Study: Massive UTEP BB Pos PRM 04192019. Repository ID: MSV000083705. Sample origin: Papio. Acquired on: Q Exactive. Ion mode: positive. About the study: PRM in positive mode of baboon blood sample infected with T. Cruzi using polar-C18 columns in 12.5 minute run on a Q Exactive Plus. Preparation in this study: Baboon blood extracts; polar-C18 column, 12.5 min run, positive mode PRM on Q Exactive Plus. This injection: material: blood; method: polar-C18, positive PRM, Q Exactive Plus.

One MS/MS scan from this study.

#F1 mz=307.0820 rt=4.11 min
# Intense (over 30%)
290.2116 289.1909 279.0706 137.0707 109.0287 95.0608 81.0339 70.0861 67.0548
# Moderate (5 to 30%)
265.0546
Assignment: Ion formula probably C16H11N4O3+. A better scan would help confirm this.
